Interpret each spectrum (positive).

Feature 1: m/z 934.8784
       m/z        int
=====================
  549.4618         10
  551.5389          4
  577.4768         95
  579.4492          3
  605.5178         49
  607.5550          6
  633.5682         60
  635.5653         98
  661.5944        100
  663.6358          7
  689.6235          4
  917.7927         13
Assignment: Best ion formula, uncertain: C59H116NO6+. Retention 30.0 min.

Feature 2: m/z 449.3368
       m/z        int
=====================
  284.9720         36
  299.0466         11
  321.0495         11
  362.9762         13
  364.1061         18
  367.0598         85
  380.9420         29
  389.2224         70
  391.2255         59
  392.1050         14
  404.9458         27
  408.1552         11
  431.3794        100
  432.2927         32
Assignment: Best ion formula, uncertain: C26H45N2O4+. A better scan would help confirm this. Much of the strong signal is not assigned to this ion. Retention 30.3 min.

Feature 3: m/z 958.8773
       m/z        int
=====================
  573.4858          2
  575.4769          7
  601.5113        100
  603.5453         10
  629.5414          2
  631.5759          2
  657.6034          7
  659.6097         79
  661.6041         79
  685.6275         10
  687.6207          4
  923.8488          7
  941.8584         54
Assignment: Ion formula C61H116NO6+; adduct and structure open. A better scan would help confirm this. Retention 29.3 min.

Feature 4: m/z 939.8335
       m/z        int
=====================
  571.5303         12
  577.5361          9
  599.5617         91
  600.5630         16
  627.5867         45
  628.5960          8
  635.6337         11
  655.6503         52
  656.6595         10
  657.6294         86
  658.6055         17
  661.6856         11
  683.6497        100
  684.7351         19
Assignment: Best ion formula, uncertain: C61H111O6+. A better scan would help confirm this. Retention 30.0 min.

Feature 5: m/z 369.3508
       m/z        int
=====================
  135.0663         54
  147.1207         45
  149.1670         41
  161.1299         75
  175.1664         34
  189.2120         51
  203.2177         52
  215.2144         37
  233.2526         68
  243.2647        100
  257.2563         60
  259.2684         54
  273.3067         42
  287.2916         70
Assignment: Ion formula C27H45+; adduct and structure open. A better scan would help confirm this. Much of the strong signal is not assigned to this ion. Retention 29.9 min.

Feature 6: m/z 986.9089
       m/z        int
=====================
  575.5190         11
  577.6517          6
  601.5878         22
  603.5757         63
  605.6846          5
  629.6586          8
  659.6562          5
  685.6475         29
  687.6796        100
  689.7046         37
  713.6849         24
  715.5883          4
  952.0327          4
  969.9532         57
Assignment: Best ion formula, uncertain: C63H120NO6+. A better scan would help confirm this. Retention 30.0 min.

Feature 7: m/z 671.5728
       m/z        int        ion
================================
  109.1011          4   C8H13+
  135.1170          4
  147.1169          7  C11H15+
  149.1327          4  C11H17+
  161.1328          6  C12H17+
  175.1478          3
  215.1794          2
  229.1955          2
  243.2106          2
  259.2407          2
  303.2295        100 C18H32NaO2+
  369.3513         19  C27H45+
  671.5730         67 C45H76NaO2+ (precursor)
Assignment: Tentatively the lipid CE 18:2 (C45H76O2, [M+Na]+). Retention 30.2 min.

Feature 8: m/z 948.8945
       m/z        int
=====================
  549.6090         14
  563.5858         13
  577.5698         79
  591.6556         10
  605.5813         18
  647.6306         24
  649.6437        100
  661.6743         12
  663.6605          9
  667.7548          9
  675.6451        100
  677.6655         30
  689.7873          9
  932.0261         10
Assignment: Best ion formula, uncertain: C60H118NO6+. Retention 30.5 min.

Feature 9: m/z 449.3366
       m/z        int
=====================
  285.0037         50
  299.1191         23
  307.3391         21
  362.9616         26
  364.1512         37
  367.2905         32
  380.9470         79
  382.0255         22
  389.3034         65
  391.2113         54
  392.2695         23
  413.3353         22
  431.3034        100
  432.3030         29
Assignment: Best ion formula, uncertain: C26H45N2O4+. Much of the strong signal is not assigned to this ion. Retention 29.7 min.

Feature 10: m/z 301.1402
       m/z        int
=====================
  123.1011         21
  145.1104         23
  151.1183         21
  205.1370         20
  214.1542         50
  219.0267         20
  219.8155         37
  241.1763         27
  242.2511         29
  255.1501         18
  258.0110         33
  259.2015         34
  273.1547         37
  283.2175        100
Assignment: Best ion formula, uncertain: C16H22NaO4+. A better scan would help confirm this. Retention 29.4 min.

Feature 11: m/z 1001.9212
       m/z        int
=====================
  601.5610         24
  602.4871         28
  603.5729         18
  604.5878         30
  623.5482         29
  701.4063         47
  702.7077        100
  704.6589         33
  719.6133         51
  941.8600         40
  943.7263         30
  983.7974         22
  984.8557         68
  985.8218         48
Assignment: Best ion formula, uncertain: C63H121N2O6+. This ion alone may not settle the call. Retention 29.9 min.

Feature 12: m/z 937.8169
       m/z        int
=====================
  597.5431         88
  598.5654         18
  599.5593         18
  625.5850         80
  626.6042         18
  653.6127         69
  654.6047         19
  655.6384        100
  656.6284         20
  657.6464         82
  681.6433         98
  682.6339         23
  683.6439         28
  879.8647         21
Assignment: Ion formula C59H110NaO6+; adduct and structure open. A better scan would help confirm this. Retention 29.5 min.

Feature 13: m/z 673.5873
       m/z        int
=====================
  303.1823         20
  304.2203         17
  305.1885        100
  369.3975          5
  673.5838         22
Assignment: Ion formula C45H78NaO2+; adduct and structure open. A better scan would help confirm this. Retention 29.5 min.

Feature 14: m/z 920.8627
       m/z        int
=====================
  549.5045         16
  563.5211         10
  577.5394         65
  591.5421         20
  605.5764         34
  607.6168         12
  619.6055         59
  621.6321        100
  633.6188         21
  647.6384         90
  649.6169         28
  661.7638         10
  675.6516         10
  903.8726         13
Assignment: Ion formula C58H114NO6+; adduct and structure open. Retention 29.7 min.

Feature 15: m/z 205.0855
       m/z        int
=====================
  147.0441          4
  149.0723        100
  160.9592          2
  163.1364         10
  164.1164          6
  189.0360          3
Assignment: Best ion formula, uncertain: C12H13O3+. A better scan would help confirm this. Much of the strong signal is not assigned to this ion. Retention 29.6 min.

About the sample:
Instrument: LTQ Velos ETD
Method: LC-MS/MS lipidomics positive mode
Run type: pooled QC
Dataset: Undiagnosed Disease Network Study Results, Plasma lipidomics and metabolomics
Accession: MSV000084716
